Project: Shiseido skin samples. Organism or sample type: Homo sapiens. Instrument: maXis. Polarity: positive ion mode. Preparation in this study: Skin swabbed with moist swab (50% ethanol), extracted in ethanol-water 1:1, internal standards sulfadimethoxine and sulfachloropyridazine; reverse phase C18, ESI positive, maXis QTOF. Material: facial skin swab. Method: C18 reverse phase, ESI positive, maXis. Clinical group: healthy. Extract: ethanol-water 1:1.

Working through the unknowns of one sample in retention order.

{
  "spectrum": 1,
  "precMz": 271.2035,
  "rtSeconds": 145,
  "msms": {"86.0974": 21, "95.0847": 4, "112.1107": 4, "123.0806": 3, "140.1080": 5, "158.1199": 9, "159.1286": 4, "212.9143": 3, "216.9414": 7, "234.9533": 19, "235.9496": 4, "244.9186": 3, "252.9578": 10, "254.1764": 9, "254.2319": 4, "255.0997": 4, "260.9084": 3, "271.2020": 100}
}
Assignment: Ion formula C14H27N2O3+; adduct and structure open. This scan alone may not settle the call.

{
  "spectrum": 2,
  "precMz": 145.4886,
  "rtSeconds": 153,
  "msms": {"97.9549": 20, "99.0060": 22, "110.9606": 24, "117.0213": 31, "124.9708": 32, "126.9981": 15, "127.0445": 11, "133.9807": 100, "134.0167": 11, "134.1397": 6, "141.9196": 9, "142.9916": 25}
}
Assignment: Reads as inorganic or metal-containing ion. This scan alone may not settle the call.

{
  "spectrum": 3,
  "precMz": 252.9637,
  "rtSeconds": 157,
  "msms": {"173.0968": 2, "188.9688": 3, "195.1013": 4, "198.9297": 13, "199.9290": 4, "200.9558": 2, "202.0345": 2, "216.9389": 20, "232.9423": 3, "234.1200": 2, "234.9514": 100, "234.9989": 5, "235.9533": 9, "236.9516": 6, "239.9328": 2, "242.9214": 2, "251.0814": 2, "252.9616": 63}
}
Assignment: Reads as inorganic or metal-containing ion.

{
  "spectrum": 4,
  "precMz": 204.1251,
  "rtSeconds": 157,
  "msms": {"86.0969": [23, "C5H12N+ (C4H6O4 lost)"], "102.0541": [12, "C4H8NO2+ (C5H10O2 lost)"], "110.0371": 14, "132.1069": 11, "133.9714": 5, "151.0606": 24, "158.1172": [100, "C8H16NO2+ (CH2O2 lost)"], "158.1889": 10, "159.1219": 16, "162.9942": 9, "184.0881": 4, "184.9673": 28, "185.9693": 16, "186.1124": [20, "C9H16NO3+ (H2O lost)"], "186.9704": 28, "191.1471": 13, "194.0302": 7}
}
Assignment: Tentative composition C9H18NO4+.

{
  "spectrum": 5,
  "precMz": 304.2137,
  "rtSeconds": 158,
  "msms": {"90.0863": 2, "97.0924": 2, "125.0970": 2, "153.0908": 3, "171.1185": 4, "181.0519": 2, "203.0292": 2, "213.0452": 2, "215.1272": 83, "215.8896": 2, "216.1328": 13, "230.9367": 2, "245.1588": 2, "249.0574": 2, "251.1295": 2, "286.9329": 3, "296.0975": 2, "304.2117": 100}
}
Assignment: Tentative formulas, best first: C15H30NO5+, score 0.19. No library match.

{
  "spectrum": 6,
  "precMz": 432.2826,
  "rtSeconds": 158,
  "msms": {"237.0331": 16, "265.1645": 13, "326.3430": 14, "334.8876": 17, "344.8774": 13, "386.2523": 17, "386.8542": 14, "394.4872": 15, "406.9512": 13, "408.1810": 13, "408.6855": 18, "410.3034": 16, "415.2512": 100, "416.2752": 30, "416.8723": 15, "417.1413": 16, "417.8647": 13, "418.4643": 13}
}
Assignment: Tentative composition C18H42NO10+. This scan alone may not settle the call. Much of the strong signal is not assigned to this ion.

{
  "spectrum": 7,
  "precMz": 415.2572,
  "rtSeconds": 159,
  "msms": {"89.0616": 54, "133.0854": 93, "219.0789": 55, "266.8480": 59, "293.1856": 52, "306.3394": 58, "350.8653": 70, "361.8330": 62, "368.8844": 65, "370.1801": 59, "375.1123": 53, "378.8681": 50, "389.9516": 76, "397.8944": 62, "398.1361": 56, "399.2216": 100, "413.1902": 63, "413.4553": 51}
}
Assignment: Ion formula C18H39O10+; adduct and structure open. This scan alone may not settle the call. Much of the strong signal is not assigned to this ion.

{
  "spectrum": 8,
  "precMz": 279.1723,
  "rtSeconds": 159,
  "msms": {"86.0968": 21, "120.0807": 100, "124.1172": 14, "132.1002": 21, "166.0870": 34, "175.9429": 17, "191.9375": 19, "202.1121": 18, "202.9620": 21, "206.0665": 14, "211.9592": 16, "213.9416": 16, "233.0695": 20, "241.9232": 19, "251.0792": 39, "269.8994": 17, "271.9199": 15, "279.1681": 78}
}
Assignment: Tentative composition C15H23N2O3+.

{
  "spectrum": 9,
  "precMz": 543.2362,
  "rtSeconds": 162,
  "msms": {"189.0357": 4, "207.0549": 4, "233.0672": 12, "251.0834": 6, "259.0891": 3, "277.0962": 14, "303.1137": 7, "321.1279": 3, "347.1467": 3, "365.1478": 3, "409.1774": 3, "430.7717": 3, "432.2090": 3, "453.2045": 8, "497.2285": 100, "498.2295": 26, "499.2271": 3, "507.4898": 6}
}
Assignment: Mass differences fit CH2O2 to 497.2285. Tentative formulas, best first: C25H39N2O9S+, score 0.10. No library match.

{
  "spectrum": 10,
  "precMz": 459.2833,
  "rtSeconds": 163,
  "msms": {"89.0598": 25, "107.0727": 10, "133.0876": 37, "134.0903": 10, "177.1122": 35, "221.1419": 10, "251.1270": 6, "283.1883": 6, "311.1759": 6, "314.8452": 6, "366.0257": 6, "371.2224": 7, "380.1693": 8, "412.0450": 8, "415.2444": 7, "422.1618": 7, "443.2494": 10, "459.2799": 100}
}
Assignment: [M+H]+ of C20H42O11, probably decaethylene glycol, OCCOCCOCCOCCOCCOCCOCCOCCOCCOCCO.

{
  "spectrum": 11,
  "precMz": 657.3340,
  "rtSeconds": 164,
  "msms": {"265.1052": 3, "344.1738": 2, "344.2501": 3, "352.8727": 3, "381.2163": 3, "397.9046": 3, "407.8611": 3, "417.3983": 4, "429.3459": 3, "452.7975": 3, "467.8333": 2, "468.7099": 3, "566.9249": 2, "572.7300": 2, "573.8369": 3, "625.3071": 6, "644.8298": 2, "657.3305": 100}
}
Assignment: Mass differences fit CH4O to 625.3071. No confident formula. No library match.

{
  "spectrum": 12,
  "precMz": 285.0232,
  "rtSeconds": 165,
  "msms": {"92.0489": [10, "C6H6N+ (C4H4ClN3O2S lost)"], "97.0421": 8, "108.0438": [29, "C6H6NO+ (C4H4ClN3OS lost)"], "130.0170": [6, "C4H5ClN3+ (C6H5NO2S lost)"], "156.0122": [100, "C6H6NO2S+ (C4H4ClN3 lost)"], "170.0634": 7, "181.1184": 7, "183.9144": 6, "193.0989": 6, "225.1339": 9, "225.9221": 9, "251.9158": 6, "257.8805": 6, "259.0085": 5, "265.1442": 6, "267.1504": 6, "274.9005": 8, "285.0199": [86, "precursor"]}
}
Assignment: [M+H]+ of C10H9ClN4O2S; best candidate, uncertain: Sulfachloropyridazine, Nc1ccc(S(=O)(=O)Nc2ccc(Cl)nn2)cc1. Class: Benzene and substituted derivatives.
Chance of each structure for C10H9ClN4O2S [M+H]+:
- Sulfachloropyridazine, Nc1ccc(S(=O)(=O)Nc2ccc(Cl)nn2)cc1 (57%)
- Sulfaclozine, Nc1ccc(S(=O)(=O)Nc2cncc(Cl)n2)cc1 (30%)
- something else (13%)

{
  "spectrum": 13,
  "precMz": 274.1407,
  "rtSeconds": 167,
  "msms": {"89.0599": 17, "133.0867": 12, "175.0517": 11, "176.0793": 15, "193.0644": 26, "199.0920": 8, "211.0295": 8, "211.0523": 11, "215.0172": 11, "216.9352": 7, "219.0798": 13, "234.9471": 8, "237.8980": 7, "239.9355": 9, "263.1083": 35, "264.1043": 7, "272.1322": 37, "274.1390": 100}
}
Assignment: By mass alone: 89.0599 C4H9O2+. No confident formula. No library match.

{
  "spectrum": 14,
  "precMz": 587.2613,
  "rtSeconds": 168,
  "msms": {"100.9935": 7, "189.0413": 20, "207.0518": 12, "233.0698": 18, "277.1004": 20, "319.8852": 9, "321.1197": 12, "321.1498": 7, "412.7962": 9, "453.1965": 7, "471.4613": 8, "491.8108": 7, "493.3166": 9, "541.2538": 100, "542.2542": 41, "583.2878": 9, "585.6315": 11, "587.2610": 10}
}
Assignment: Mass differences fit CH2O2 to 541.2538. Tentative formulas, best first: C30H39N2O10+, score 0.29. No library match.

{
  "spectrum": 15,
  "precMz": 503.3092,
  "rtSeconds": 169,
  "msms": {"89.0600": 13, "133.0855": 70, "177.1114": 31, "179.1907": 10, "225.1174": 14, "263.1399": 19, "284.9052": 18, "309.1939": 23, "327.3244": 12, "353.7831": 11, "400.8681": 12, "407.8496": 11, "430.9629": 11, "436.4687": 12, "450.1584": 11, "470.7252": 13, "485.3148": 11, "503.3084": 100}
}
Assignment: [M+H]+ of C22H46O12, probably undecaethylene glycol, OCCOCCOCCOCCOCCOCCOCCOCCOCCOCCOCCO.

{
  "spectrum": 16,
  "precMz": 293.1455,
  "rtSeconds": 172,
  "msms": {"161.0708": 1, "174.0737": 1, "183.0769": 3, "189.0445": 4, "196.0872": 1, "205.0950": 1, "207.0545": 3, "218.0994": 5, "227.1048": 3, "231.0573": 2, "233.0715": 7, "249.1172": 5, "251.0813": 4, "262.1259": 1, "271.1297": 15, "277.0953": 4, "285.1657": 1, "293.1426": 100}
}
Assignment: Probably not a sample metabolite as such: calcium adduct ion, CaC15H25O3+.

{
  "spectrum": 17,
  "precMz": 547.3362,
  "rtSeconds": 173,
  "msms": {"87.0451": [6, "C4H7O2+"], "89.0597": [20, "C4H9O2+ (*CCOCCO)"], "133.0869": [36, "C6H13O3+ (*CCOCCOCCO)"], "133.9856": 4, "134.0878": 6, "157.0894": 6, "177.1116": [28, "C8H17O4+ (*CCOCCOCCOCCO)"], "221.1360": [12, "C10H21O5+ (*CCOCCOCCOCCOCCO)"], "239.1514": [6, "C10H23O6+ (*OCCOCCOCCOCCOCCO)"], "245.8756": 4, "265.1711": 5, "283.2133": 4, "309.1956": 7, "327.1935": 7, "354.2226": 4, "398.7997": 5, "504.3206": 6, "547.3324": [100, "precursor"]}
}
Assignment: [M+H]+ of C24H50O13, probably dodecaethylene glycol, OCCOCCOCCOCCOCCOCCOCCOCCOCCOCCOCCOCCO.
Chance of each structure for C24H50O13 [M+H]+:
- dodecaethylene glycol, OCCOCCOCCOCCOCCOCCOCCOCCOCCOCCOCCOCCO (83%)
- something else (17%)

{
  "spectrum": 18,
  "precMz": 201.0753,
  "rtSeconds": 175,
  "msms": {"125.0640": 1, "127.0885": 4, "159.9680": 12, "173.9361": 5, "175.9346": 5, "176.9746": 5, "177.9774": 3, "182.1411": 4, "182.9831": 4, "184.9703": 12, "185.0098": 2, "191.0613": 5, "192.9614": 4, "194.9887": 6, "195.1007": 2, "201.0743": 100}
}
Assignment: Reads as inorganic or metal-containing ion. This scan alone may not settle the call.

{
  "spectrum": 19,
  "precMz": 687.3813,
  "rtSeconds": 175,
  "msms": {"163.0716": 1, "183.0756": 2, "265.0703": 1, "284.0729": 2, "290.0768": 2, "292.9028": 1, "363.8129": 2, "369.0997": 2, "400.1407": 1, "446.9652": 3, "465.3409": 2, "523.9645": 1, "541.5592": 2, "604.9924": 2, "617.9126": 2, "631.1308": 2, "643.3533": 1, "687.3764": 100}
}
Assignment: Tentative composition C29H60NaO16+. This ion alone may not settle the call.

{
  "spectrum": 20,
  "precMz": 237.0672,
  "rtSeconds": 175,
  "msms": {"115.0098": 16, "121.1467": 3, "133.0134": 12, "171.0248": 11, "173.0470": 22, "175.0526": 15, "177.1101": 7, "191.0591": [15, "C13H7N2+ (CH2O2 lost)"], "193.9452": 18, "200.9305": 5, "204.9445": 12, "206.1574": 3, "207.0510": 7, "209.0695": [65, "C13H9N2O+ (CO lost)"], "219.0546": 59, "219.1694": 7, "237.0679": [100, "precursor"]}
}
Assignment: Ion formula C14H9N2O2+; adduct and structure open. This scan alone may not settle the call.

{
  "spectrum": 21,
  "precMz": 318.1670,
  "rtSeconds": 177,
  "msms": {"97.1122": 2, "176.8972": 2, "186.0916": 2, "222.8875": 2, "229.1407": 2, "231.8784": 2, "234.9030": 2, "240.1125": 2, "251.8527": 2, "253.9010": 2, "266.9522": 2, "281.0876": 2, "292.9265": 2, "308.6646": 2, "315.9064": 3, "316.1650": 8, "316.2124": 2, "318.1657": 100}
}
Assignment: Tentative composition C16H25NNaO4+. This ion alone may not settle the call.

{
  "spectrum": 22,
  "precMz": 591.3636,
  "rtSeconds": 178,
  "msms": {"87.0446": [5, "C4H7O2+"], "89.0604": [9, "C4H9O2+"], "131.0698": [4, "C6H11O3+"], "133.0890": 12, "177.1129": [31, "C8H17O4+"], "178.1155": 4, "221.1394": [10, "C10H21O5+"], "261.1600": 5, "263.1512": [7, "C12H23O6+"], "309.1884": 10, "327.2018": [7, "C14H31O8+"], "434.1802": 5, "441.2720": [5, "C20H41O10+ (C6H14O4 lost)"], "459.2856": [5, "C20H43O11+ (C6H12O3 lost)"], "468.0892": 4, "547.3261": 4, "548.3387": 4, "591.3575": [100, "precursor"]}
}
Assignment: [M+H]+ of C26H54O14; a weak lead is HO-PEG13-OH, OCCOCCOCCOCCOCCOCCOCCOCCOCCOCCOCCOCCOCCO or something close to it.
Chance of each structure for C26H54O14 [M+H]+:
- HO-PEG13-OH, OCCOCCOCCOCCOCCOCCOCCOCCOCCOCCOCCOCCOCCO (41%)
- something else (59%)

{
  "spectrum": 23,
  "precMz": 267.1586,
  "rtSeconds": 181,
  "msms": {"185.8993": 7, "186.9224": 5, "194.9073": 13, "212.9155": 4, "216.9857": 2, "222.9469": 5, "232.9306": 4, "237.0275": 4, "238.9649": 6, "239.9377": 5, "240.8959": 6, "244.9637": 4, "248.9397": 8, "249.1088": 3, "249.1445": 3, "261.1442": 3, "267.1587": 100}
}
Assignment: Tentative composition C13H24NaO4+. This scan alone may not settle the call.

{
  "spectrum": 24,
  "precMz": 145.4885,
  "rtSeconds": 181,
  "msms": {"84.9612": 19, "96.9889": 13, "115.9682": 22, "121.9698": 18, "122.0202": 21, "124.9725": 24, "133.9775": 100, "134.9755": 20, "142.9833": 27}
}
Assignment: Reads as inorganic or metal-containing ion.

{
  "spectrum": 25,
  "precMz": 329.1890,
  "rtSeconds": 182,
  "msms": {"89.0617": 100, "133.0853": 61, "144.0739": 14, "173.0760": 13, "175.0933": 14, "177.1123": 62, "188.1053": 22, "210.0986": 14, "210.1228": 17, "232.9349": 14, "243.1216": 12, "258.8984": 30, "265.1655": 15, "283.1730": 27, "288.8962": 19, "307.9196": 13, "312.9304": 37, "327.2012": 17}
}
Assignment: Tentative composition C19H25N2O3+. This scan alone may not settle the call. Much of the strong signal is not assigned to this ion.
